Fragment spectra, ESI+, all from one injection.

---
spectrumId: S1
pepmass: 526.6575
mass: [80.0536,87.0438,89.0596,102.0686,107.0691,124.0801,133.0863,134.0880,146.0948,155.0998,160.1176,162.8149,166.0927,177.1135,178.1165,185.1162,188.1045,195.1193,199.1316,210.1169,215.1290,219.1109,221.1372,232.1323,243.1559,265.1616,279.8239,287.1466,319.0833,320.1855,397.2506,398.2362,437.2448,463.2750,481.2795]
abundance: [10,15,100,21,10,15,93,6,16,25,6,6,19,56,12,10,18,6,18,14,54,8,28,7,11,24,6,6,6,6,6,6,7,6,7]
By mass alone: 107.0691 C4H11O3+, 89.0596 C4H9O2+, 87.0438 C4H7O2+. Possible markers: 89.0596 (polyethylene glycol unit). Eluted at 3.8 min.

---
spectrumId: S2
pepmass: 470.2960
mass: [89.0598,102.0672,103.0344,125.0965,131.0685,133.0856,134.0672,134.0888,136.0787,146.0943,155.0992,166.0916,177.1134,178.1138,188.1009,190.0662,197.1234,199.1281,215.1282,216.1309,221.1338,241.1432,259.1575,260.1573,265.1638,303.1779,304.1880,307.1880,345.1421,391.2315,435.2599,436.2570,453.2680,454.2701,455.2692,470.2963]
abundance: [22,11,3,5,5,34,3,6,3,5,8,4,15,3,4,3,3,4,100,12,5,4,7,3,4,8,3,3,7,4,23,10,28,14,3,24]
Likely formula C21H40O10 ([M+NH4]+, ion C21H44NO10+). Eluted at 3.8 min.
Assigned peaks: 470.2963 = C21H44NO10+ precursor; 453.2680 = C21H41O10+; 435.2599 = C21H39O9+; 265.1638 = C12H25O6+; 241.1432 = C13H21O4+; 215.1282 = C11H19O4+; 177.1134 = C11H15NO+•; 125.0965 = C8H13O+; 89.0598 = C4H9O2+
Possible structures for C21H40O10 [M+NH4]+ (probability): O=C(O)CCCCCCCC(=O)OCCOCCOCCOCCOCCOCCO (in silico) (0.17); none of these (0.83)

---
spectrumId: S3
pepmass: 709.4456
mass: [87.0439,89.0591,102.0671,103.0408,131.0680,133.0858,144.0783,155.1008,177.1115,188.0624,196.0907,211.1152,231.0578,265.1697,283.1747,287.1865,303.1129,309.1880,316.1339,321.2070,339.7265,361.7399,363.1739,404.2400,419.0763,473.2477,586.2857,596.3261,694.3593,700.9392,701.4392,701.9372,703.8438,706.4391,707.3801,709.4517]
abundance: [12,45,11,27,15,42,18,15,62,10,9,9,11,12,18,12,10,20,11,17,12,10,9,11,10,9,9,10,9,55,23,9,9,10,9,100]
Ion formula probably C34H65N2O13+. Another ion of the same compound would help confirm this. Eluted at 3.8 min.
Assigned peaks: 709.4517 = C34H65N2O13+ precursor; 596.3261 = C27H50NO13+; 321.2070 = C19H29O4+; 316.1339 = C21H18NO2+; 303.1129 = C19H15N2O2+; 287.1865 = C15H27O5+; 283.1747 = C12H27O7+; 265.1697 = C18H21N2+; 188.0624 = C15H8+•; 177.1115 = C8H17O4+; 103.0408 = C7H5N+•; 89.0591 = C4H9O2+; 87.0439 = C4H7O2+

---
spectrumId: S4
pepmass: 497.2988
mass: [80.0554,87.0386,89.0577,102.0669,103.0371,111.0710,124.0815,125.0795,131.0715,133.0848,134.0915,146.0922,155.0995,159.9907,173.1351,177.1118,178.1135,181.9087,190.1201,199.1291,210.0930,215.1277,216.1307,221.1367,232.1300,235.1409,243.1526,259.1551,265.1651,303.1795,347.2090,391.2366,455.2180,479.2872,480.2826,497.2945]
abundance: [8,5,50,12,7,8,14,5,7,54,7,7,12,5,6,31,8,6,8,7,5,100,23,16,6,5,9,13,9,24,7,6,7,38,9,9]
Ion formula probably C23H45O11+. This scan alone may not settle the call. Eluted at 3.8 min.
Assigned peaks: 497.2945 = C23H45O11+ precursor; 479.2872 = C23H43O10+; 303.1795 = C15H27O6+; 265.1651 = C12H25O6+; 259.1551 = C13H23O5+; 221.1367 = C10H21O5+; 215.1277 = C11H19O4+; 177.1118 = C8H17O4+
Possible structures for C23H44O11 [M+H]+ (probability): C#CCOCCOCCOCCOCCOCCOCCOCCOCCOCCOCCO (0.23); none of these (0.77)

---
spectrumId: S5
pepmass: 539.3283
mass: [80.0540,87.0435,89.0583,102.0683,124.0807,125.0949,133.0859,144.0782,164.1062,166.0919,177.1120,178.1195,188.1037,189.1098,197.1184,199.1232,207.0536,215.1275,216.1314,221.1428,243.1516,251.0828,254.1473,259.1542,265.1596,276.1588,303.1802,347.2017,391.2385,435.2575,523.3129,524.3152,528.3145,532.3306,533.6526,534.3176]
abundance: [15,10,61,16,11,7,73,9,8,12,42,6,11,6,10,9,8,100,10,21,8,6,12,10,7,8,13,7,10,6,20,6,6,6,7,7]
By mass alone: 87.0435 C4H7O2+. Eluted at 3.8 min.

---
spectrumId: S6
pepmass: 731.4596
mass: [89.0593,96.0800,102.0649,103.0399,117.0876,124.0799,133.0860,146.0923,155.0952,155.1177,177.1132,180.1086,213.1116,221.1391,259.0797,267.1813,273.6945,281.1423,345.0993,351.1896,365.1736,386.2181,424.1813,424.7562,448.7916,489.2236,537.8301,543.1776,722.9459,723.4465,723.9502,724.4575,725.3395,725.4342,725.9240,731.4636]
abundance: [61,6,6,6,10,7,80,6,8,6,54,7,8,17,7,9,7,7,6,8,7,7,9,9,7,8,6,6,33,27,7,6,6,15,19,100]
By mass alone: 96.0800 C6H10N+, 89.0593 C4H9O2+. Possible markers: 89.0593 (polyethylene glycol unit). Eluted at 3.8 min.

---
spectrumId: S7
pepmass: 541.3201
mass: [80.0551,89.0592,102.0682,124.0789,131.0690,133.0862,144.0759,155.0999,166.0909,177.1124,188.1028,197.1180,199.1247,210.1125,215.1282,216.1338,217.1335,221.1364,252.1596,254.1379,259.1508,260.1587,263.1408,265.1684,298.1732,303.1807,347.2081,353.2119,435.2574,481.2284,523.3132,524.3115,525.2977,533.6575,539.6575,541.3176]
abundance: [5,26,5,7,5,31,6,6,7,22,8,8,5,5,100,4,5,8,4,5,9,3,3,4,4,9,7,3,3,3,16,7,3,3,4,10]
Ion formula probably C25H49O12+. Eluted at 3.8 min.
Assigned peaks: 541.3176 = C25H49O12+ precursor; 523.3132 = C25H47O11+; 303.1807 = C15H27O6+; 215.1282 = C11H19O4+; 197.1180 = C11H17O3+; 177.1124 = C8H17O4+; 131.0690 = C6H11O3+; 89.0592 = C4H9O2+
Possible structures for C25H48O12 [M+H]+ (probability): O=C(O)CCCCCCCC(=O)OCCOCCOCCOCCOCCOCCOCCOCCO (in silico) (0.17); none of these (0.83)

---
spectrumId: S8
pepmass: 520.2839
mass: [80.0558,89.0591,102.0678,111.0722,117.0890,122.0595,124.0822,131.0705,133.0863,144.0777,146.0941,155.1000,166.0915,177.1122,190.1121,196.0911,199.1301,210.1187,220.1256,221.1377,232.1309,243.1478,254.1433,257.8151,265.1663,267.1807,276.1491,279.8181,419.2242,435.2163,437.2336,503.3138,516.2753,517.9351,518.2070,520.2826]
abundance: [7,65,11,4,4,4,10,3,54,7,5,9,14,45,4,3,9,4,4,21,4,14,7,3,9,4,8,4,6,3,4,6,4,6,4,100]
Ion formula probably C25H43O11+. What was isolated is the M+1 isotope of that ion. Eluted at 3.8 min.

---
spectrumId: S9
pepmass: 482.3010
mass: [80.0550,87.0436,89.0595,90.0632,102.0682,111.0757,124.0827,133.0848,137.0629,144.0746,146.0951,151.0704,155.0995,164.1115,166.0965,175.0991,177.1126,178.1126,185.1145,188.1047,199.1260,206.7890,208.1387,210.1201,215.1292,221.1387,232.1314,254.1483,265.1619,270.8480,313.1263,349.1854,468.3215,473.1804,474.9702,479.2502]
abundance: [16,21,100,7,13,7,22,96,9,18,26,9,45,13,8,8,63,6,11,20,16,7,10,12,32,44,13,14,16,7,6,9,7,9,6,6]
By mass alone: 166.0965 C8H12N3O+, 89.0595 C4H9O2+, 87.0436 C4H7O2+. Possible markers: 89.0595 (polyethylene glycol unit). Eluted at 3.8 min.

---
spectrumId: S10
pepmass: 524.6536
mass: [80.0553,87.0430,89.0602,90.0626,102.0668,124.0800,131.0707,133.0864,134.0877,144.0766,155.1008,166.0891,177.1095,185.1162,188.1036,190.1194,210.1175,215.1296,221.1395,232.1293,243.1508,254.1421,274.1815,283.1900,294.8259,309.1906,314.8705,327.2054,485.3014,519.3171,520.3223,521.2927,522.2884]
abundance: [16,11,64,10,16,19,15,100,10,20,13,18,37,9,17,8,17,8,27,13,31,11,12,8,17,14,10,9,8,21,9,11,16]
By mass alone: 131.0707 C6H11O3+, 89.0602 C4H9O2+, 87.0430 C4H7O2+. Possible markers: 89.0602 (polyethylene glycol unit). Eluted at 3.8 min.

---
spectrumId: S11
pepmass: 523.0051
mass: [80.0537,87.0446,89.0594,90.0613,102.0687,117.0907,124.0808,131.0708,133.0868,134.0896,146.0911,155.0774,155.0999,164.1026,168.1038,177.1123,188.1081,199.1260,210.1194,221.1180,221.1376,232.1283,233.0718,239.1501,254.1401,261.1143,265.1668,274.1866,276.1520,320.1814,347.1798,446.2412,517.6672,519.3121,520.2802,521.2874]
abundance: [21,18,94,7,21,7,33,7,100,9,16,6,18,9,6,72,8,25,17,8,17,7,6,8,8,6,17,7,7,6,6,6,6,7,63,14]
By mass alone: 146.0911 C5H12N3O2+, 131.0708 C6H11O3+, 89.0594 C4H9O2+, 87.0446 C4H7O2+. Possible markers: 89.0594 (polyethylene glycol unit). Eluted at 3.8 min.

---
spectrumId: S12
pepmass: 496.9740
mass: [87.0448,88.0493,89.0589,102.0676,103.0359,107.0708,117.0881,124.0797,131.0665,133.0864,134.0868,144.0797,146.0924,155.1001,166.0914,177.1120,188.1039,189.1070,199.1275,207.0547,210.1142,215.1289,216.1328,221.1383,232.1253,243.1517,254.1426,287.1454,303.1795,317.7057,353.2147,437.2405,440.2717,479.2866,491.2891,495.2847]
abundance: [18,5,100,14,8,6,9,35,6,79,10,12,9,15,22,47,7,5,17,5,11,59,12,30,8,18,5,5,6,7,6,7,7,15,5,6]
By mass alone: 144.0797 C10H10N+, 107.0708 C4H11O3+, 89.0589 C4H9O2+, 87.0448 C4H7O2+. Possible markers: 89.0589 (polyethylene glycol unit). Eluted at 3.8 min.

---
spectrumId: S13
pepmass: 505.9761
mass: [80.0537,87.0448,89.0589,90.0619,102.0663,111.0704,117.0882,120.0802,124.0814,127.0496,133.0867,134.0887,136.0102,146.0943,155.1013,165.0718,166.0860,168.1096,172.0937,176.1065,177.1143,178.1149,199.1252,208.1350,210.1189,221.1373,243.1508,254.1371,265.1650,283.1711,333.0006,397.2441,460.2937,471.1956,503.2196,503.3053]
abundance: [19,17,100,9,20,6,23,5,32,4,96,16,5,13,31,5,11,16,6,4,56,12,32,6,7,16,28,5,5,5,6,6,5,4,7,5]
By mass alone: 120.0802 C8H10N+, 89.0589 C4H9O2+, 87.0448 C4H7O2+. Possible markers: 89.0589 (polyethylene glycol unit). Eluted at 3.8 min.

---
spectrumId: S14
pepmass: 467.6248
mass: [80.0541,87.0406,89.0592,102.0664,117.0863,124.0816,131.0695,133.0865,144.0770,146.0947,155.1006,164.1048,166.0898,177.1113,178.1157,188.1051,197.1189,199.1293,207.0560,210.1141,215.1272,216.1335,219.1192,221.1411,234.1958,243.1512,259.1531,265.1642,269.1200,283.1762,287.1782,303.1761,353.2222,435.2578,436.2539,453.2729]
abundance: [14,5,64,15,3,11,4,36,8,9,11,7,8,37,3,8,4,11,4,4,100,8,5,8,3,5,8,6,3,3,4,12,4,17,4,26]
By mass alone: 89.0592 C4H9O2+. Possible markers: 89.0592 (polyethylene glycol unit). Eluted at 3.7 min.

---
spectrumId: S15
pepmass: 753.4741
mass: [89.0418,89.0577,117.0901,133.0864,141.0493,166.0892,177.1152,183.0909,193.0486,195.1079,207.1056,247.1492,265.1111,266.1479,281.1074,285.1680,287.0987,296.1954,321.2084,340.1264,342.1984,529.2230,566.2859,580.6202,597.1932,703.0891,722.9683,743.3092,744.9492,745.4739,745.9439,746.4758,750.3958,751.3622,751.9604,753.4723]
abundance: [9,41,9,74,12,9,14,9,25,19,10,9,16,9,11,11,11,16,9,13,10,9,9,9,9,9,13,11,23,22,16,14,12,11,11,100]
Ion formula probably C36H69N2O14+. Another ion of the same compound would help confirm this. Eluted at 3.8 min.

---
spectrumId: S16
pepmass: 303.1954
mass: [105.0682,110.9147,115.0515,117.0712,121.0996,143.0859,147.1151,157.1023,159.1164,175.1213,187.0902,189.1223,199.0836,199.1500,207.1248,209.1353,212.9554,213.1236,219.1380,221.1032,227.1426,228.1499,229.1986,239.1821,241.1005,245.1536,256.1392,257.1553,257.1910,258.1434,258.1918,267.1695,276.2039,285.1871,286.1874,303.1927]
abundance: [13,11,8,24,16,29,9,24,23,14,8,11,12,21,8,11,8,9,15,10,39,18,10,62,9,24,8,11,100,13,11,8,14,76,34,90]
The ion is C19H27O3+. This scan alone may not settle the call. Eluted at 3.8 min.

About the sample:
Organism or sample type: Homo sapiens
MS platform: maXis
Study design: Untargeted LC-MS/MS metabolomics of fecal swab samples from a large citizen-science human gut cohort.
Material: feces
Extract: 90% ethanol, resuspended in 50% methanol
Data set: AmericanGut3K dataset
Keywords: Fecal
